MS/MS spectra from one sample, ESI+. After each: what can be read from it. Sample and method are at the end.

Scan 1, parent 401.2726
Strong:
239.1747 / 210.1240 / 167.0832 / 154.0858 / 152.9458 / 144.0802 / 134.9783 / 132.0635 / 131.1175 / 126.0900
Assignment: Low-mass fragments fit 132.0635 C5H10NO3+. RT 4.9 min.

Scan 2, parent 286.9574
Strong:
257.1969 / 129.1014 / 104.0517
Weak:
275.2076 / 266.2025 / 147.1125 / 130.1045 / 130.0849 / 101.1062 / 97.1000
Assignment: Not annotated. RT 5.7 min.

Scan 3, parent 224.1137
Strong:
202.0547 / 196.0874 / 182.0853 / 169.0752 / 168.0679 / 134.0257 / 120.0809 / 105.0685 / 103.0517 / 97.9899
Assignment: No annotation. RT 4.6 min.

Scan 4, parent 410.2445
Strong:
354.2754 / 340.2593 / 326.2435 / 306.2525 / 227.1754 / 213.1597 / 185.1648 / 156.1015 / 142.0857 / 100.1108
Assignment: Low-mass fragments fit 100.1108 C6H14N+. Formula candidates: C21H36N3O3S+ 0.12. RT 6.4 min.

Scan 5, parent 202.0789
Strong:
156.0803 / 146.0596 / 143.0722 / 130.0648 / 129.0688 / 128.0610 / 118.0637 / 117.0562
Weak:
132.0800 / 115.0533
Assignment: No annotation. RT 2.6 min.

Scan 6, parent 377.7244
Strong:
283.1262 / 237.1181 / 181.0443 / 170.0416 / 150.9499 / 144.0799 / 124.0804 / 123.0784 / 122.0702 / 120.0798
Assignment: No confident match or formula. RT 4.4 min.

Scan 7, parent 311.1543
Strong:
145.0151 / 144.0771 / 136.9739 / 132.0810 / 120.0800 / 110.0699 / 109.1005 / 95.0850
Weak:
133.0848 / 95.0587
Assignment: Unassigned. RT 5.1 min.

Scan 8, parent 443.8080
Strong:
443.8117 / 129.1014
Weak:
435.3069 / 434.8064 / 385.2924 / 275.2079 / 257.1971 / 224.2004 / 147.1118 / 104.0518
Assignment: Unassigned. RT 6.1 min.

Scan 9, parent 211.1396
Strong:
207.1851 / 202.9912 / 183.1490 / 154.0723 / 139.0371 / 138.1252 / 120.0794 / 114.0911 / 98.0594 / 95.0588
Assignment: No annotation. RT 5.3 min.

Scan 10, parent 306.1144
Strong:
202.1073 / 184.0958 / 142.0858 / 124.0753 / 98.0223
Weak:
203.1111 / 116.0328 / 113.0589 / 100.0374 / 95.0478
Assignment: Likely formula C12H19NO8 ([M+H]+, ion C12H20NO8+). (p = 0.84). RT 3.3 min.
Peaks:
  m/z 95.0478 C6H7O+
  m/z 98.0223 C4H4NO2+
  m/z 100.0374 C4H6NO2+
  m/z 113.0589 C6H9O2+
  m/z 116.0328 C4H6NO3+
  m/z 124.0753 C7H10NO+
  m/z 142.0858 C7H12NO2+
  m/z 184.0958 C9H14NO3+
  m/z 202.1073 C9H16NO4+

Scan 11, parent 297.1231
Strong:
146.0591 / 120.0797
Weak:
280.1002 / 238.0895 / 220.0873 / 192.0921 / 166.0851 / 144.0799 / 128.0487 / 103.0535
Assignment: Formula candidates: C14H21N2O3S+ 0.46. RT 4.3 min.

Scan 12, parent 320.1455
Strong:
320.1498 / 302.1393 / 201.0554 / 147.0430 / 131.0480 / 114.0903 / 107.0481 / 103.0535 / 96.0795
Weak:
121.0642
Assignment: Formula candidates: C17H22NO5+ 0.59. If C17H22NO5+: assigned ions: 302.1393 C17H20NO4+, 147.0430 C9H7O2+, 131.0480 C9H7O+, 121.0642 C8H9O+, 114.0903 C6H12NO+, 107.0481 C7H7O+, 103.0535 C8H7+, 96.0795 C6H10N+. RT 4.4 min.

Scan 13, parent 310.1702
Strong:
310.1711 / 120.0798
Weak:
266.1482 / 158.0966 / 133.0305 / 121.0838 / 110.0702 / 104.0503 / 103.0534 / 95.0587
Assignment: Unassigned. RT 3.7 min.

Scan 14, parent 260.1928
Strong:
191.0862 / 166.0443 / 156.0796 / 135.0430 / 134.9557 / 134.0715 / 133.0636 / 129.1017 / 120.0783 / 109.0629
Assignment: No annotation. RT 6.0 min.

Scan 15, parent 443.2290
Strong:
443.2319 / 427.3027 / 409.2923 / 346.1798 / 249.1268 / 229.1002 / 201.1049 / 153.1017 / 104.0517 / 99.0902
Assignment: Low-mass fragments fit 99.0902 C5H11N2+. RT 4.9 min.

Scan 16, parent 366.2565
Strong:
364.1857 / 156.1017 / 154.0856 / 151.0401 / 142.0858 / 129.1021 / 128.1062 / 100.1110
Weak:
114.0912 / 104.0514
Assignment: Low-mass fragments fit 100.1110 C6H14N+. RT 6.3 min.

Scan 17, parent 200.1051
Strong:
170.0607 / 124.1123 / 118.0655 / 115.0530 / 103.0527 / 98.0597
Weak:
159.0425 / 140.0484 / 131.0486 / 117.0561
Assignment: Best ion formula, uncertain: C13H14NO+. (p = 0.58). RT 3.7 min.
Peaks:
  m/z 98.0597 C5H8NO+
  m/z 103.0527 C8H7+ (loss of C5H7NO)
  m/z 115.0530 C9H7+ (loss of C4H7NO)
  m/z 118.0655 C8H8N+ (loss of C5H6O)
  m/z 131.0486 C9H7O+ (loss of C4H7N)
  m/z 140.0484 C10H6N+ (loss of C3H8O)
  m/z 170.0607 C11H8NO+ (loss of C2H6)
Candidates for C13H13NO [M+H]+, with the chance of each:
  4-(1-methylindol-3-yl)but-3-en-2-one, CC(=O)C=Cc1cn(C)c2ccccc12 (0.29)
  none of these (0.71)

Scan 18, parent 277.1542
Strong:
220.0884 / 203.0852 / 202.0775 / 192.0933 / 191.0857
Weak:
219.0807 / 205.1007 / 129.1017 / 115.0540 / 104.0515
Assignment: Formula candidates: C20H21O+ 0.30; C12H25N2O3S+ 0.10. RT 4.8 min.

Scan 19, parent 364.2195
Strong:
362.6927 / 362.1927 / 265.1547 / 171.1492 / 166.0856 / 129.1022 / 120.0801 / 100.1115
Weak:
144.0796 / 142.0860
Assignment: Likely formula C19H29N3O4 ([M+H]+, ion C19H30N3O4+). A better scan would help confirm this. (p = 0.77). RT 5.3 min.
Peaks:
  m/z 100.1115 C6H14N+
  m/z 120.0801 C8H10N+
  m/z 129.1022 C6H13N2O+
  m/z 142.0860 C7H12NO2+
  m/z 144.0796 C10H10N+
  m/z 166.0856 C9H12NO2+
  m/z 171.1492 C9H19N2O+
  m/z 265.1547 C14H21N2O3+ (loss of C5H9NO)
Candidates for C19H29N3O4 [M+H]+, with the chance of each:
  Val-Val-Phe, CC(C)C(N)C(=O)NC(C(=O)NC(Cc1ccccc1)C(=O)O)C(C)C (0.28)
  none of these (0.72)

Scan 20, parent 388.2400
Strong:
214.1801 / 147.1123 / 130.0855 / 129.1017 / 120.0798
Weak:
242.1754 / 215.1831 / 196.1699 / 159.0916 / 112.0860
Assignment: Formula candidates: C18H34N3O6+ 0.14. RT 5.5 min.

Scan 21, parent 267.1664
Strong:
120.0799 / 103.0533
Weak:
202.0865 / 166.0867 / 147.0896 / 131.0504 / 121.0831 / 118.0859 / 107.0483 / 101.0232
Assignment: Low-mass fragments fit 118.0859 C5H12NO2+. Formula candidates: C14H23N2O3+ 0.11. RT 4.7 min.

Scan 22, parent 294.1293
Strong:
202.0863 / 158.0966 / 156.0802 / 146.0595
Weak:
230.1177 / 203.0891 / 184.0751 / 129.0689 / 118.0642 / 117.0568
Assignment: Likely formula C15H19NO5 ([M+H]+, ion C15H20NO5+). (p = 0.89). RT 2.5 min.
Peaks:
  m/z 118.0642 C8H8N+
  m/z 129.0689 C10H9+
  m/z 146.0595 C9H8NO+
  m/z 156.0802 C11H10N+
  m/z 158.0966 C11H12N+
  m/z 184.0751 C12H10NO+
  m/z 202.0863 C12H12NO2+ (loss of C3H8O3)
  m/z 230.1177 C14H16NO2+ (loss of CH2O2 + H2O)

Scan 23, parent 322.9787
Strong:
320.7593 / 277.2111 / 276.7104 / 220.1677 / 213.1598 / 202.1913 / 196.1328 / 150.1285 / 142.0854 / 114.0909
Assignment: No annotation. RT 5.1 min.

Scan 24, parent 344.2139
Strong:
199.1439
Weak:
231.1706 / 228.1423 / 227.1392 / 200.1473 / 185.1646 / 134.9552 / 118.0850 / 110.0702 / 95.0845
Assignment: Best ion formula, uncertain: C16H30N3O5+. This ion alone may not settle the call. (p = 0.57). RT 5.0 min.
Peaks:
  m/z 199.1439 C10H19N2O2+
  m/z 227.1392 C11H19N2O3+
  m/z 231.1706 C11H23N2O3+

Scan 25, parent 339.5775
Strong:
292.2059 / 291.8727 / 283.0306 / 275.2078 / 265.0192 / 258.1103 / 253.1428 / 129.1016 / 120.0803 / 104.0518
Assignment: Unassigned. RT 6.1 min.

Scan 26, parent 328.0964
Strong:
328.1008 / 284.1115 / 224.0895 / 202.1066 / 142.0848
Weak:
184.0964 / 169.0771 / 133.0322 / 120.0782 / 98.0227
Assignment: Likely formula C12H19NO8 ([M+Na]+, ion C12H19NNaO8+). Likely class: Carboxylic acids and derivatives. This ion alone may not settle the call. (p = 0.80). RT 3.3 min.
Peaks:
  m/z 98.0227 C4H4NO2+
  m/z 184.0964 C9H14NO3+
  m/z 202.1066 C9H16NO4+
  m/z 284.1115 C11H19NNaO6+ (loss of CO2)
  m/z 328.1008 precursor

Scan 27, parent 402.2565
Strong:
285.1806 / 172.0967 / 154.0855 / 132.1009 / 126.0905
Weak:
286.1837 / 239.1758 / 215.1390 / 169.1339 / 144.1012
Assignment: Formula candidates: C19H36N3O6+ 0.44. RT 5.3 min.

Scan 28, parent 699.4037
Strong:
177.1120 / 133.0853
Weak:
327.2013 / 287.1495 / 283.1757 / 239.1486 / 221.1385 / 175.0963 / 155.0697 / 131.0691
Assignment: Formula candidates: C40H59O10+ 0.19. RT 6.0 min.

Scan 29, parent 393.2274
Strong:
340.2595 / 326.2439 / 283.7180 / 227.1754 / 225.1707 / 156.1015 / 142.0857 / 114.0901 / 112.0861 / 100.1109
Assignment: Low-mass fragments fit 100.1109 C6H14N+. RT 5.9 min.

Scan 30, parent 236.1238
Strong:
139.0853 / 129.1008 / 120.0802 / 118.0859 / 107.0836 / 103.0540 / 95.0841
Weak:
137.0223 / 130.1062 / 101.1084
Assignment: Neutral losses: C5H7NO3 to 107.0836. Low-mass fragments fit 118.0859 C5H12NO2+, 101.1084 C5H13N2+. Formula candidates: C8H18N3O5+ 0.22. RT 6.1 min.

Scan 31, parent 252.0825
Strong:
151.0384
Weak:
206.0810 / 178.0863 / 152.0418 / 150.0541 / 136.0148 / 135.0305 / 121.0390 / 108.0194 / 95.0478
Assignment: Formula candidates: C12H14NO5+ 0.36. RT 5.4 min.

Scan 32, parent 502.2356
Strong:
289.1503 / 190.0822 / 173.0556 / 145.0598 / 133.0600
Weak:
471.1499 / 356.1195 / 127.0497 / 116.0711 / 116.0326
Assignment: Low-mass fragments fit 116.0711 C5H10NO2+, 116.0326 C4H6NO3+. RT 4.4 min.

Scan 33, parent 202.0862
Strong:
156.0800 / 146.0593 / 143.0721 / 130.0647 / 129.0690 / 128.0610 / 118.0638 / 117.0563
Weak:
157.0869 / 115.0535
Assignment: Likely formula C12H11NO2 ([M+H]+, ion C12H12NO2+). A better scan would help confirm this. (p = 0.74). RT 2.7 min.
Peaks:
  m/z 115.0535 C9H7+ (loss of C3H5NO2)
  m/z 118.0638 C8H8N+ (loss of C4H4O2)
  m/z 129.0690 C10H9+ (loss of C2H3NO2)
  m/z 130.0647 C9H8N+ (loss of C3H4O2)
  m/z 146.0593 C9H8NO+ (loss of C3H4O)
  m/z 156.0800 C11H10N+ (loss of CH2O2)

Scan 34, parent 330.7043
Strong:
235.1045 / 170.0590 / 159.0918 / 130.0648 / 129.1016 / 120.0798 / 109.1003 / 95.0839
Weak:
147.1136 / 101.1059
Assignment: Low-mass fragments fit 101.1059 C5H13N2+. RT 5.9 min.

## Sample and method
Organism or sample type: Photorhabdus or Xenorhabdus
MS platform: impact
Preparation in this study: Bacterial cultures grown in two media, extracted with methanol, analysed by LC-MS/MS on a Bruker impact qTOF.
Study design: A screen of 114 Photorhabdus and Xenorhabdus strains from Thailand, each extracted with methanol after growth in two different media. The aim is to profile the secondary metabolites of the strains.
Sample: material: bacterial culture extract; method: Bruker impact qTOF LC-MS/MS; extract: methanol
Dataset: PhotoXeno Thai screen
